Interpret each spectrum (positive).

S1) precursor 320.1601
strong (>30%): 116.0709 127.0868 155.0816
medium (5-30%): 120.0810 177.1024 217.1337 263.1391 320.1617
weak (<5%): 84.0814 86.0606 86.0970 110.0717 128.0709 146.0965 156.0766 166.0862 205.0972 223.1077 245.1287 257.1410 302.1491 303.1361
[M+H]+ of C16H21N3O4; probably Gly-Pro-Phe, NCC(=O)N1CCCC1C(=O)NC(Cc1ccccc1)C(=O)O or a near isomer. Class: Polypeptides. RT 2.3 min.
Structure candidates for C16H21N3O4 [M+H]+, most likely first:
- Gly-Pro-Phe, NCC(=O)N1CCCC1C(=O)NC(Cc1ccccc1)C(=O)O: 0.72
- something else: 0.28

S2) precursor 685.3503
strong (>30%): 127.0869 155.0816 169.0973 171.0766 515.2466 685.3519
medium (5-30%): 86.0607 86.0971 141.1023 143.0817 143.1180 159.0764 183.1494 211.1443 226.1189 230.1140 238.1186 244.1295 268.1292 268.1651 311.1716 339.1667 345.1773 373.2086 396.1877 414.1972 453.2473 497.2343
Low-mass fragments fit 171.0766 C7H11N2O3+, 169.0973 C8H13N2O2+, 155.0816 C7H11N2O2+, 143.0817 C6H11N2O2+, 141.1023 C7H13N2O+, 127.0869 C6H11N2O+, 86.0971 C5H12N+, 86.0607 C4H8NO+. Ranked ion formulas (unconfirmed): C28H53N4O15+ (score 0.15, explains 100%). RT 2.2 min.

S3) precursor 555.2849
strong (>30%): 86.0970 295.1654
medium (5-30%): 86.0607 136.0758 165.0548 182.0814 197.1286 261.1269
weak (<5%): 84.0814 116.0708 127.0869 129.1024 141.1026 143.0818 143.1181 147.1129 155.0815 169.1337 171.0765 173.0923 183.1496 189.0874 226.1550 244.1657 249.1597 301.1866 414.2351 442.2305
C26H43N4O7S+; most likely C26H42N4O7S as [M+H]+. No structure assigned. RT 2.2 min.

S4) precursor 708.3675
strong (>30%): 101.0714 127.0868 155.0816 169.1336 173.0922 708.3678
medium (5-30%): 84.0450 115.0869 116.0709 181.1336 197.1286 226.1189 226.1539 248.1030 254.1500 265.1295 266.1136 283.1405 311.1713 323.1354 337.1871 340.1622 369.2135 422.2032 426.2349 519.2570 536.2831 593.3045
C31H50N9O10+; most likely C31H49N9O10 as [M+H]+. No structure assigned. RT 2.2 min.

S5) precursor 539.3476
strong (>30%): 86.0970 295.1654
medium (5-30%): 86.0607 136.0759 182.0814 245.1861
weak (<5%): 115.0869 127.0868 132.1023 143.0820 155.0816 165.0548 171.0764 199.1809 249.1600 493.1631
Low-mass fragments fit 136.0759 C8H10NO+, 86.0970 C5H12N+, 86.0607 C4H8NO+. Ranked ion formulas (unconfirmed): C32H47N2O5+ (score 0.21, explains 97%). RT 2.2 min.

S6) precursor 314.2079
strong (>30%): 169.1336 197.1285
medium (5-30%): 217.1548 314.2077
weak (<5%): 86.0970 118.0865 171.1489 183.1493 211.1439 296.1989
Tentatively Pro-Val-Val, CC(C)C(NC(=O)C(NC(=O)C1CCCN1)C(C)C)C(=O)O or a related isomer (C15H27N3O4, [M+H]+). RT 2.2 min.
Structure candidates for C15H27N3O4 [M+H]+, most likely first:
- Pro-Val-Val, CC(C)C(NC(=O)C(NC(=O)C1CCCN1)C(C)C)C(=O)O: 0.61
- something else: 0.39

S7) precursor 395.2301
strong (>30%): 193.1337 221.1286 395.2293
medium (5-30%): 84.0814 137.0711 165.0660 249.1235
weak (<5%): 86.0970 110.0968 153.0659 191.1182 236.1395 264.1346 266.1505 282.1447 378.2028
Low-mass fragments fit 137.0711 C7H9N2O+, 84.0814 C5H10N+. Ranked ion formulas (unconfirmed): C19H31N4O5+ (score 0.40, explains 100%). RT 2.3 min.

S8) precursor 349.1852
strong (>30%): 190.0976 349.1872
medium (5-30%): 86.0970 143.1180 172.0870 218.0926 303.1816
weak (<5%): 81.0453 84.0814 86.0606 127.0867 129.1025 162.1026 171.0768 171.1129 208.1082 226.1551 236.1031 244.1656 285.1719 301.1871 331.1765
Ion formula probably C17H25N4O4+. RT 2.3 min.

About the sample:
Acquired on: Q Exactive
Preparation in this study: Culture extracts, PPL solid-phase extraction, with or without acidification to pH 2; Q Exactive DDA-MS/MS, native ESI with or without post-column iron addition.
Method: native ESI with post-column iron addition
Extract: PPL SPE, not acidified
Medium: iron-supplemented medium
Run type: medium control
Project: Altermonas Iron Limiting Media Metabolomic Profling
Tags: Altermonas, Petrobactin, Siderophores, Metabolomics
